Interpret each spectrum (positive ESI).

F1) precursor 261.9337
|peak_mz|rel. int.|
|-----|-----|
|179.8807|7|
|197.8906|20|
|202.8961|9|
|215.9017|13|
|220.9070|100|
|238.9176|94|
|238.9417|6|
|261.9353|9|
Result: Likely inorganic or metal-containing ion. Confidence 0.80. Retention 12.0 min.

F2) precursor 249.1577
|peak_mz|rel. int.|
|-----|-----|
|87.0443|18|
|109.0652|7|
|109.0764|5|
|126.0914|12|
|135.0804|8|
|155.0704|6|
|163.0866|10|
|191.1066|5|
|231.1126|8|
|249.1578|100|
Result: C12H22N2NaO2+; most likely C12H22N2O2 as [M+Na]+. No structure assigned. Another ion of the same compound would help confirm this. Confidence 0.73. Retention 3.1 min.
Peak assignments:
m/z 249.1578 precursor
m/z 135.0804 C9H11O+
m/z 126.0914 C7H12NO+
m/z 109.0764 C6H9N2+
m/z 109.0652 C7H9O+
m/z 87.0443 C4H7O2+

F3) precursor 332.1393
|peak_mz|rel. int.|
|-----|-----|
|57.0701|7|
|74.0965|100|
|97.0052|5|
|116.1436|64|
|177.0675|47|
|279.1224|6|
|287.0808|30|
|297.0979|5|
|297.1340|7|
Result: Precursor loses C2H7N to 287.0808. Fragments with one fitting formula: 116.1436 C7H18N+, 74.0965 C4H12N+, 57.0701 C4H9+. No formula scored well. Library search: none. Retention 3.2 min.

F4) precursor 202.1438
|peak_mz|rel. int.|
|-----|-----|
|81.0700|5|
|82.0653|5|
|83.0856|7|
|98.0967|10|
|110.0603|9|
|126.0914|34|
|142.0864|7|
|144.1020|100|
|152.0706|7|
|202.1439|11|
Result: C10H20NO3+; most likely C10H19NO3 as [M+H]+. No structure assigned. Confidence 0.84. Retention 2.5 min.
Peak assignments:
m/z 202.1439 precursor
m/z 144.1020 C7H14NO2+
m/z 142.0864 C7H12NO2+
m/z 126.0914 C7H12NO+
m/z 110.0603 C6H8NO+
m/z 98.0967 C6H12N+
m/z 83.0856 C6H11+
m/z 82.0653 C5H8N+
m/z 81.0700 C6H9+

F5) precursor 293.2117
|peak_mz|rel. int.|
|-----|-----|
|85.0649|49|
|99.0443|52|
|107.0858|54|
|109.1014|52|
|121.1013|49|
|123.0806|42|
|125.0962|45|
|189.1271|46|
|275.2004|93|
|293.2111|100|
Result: A weak lead: FA 18:4;O, C18H28O3, [M+H]+. Confidence 0.58. Retention 5.4 min.
Peak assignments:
m/z 293.2111 precursor
m/z 275.2004 C18H27O2+
m/z 189.1271 C13H17O+
m/z 125.0962 C8H13O+
m/z 123.0806 C8H11O+
m/z 121.1013 C9H13+
m/z 109.1014 C8H13+
m/z 107.0858 C8H11+
m/z 99.0443 C5H7O2+
m/z 85.0649 C5H9O+

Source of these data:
Organism listed for the study: Cyanobacteria
Acquired on: Q Exactive
Study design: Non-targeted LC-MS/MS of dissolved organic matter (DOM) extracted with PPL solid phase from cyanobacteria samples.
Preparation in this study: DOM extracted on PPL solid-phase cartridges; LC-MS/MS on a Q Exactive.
Extract: PPL solid phase extraction
Material: dissolved organic matter PPL extract
Project: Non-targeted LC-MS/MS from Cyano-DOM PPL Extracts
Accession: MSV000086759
